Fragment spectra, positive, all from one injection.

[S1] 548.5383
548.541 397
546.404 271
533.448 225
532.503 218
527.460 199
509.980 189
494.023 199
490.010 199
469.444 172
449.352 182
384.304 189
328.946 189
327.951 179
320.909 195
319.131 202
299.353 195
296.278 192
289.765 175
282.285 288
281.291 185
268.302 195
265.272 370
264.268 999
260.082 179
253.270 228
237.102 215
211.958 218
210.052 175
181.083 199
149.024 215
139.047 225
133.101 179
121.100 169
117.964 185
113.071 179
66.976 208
Best ion formula, uncertain: C36H70NO2+. A better scan would help confirm this. Some main peaks are unassigned, so the spectrum may be mixed. It comes off at 848 s.

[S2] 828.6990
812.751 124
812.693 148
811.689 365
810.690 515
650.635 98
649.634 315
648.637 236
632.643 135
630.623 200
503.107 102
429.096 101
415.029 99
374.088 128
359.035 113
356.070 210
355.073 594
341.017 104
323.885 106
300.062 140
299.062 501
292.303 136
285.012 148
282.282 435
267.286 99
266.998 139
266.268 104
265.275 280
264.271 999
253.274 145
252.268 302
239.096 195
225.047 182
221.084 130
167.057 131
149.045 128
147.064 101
Probably HexCer 42:1;O3, C48H93NO9, as [M+H]+. (p = 0.75). It comes off at 871 s.
Assigned peaks: 147.064 = C6H11O4+; 149.045 = C5H9O5+; 252.268 = C17H34N+; 264.271 = C18H34N+; 282.282 = C18H36NO+; 292.303 = C20H38N+; 630.623 = C42H80NO2+; 648.637 = C46H82N+; 810.690 = C48H92NO8+ (loss of H2O)

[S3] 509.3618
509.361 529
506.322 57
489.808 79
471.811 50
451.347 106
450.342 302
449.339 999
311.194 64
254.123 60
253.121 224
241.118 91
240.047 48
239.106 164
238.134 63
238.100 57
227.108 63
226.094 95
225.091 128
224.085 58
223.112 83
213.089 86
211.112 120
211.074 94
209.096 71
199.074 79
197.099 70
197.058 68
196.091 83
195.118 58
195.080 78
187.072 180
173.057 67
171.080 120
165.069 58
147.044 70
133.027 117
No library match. Formula candidates: C28H49N2O6+ 0.23. Precursor loses C2H4O2 to 449.339. It comes off at 826 s.

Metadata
Source given for the study: mixed oral bacterial isolates
Mass spectrometer: maXis
This injection: material: biofilm extract; medium: SHI medium with sucrose
Title: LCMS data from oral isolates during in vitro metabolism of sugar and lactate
Keywords: oral bacteria
Accession: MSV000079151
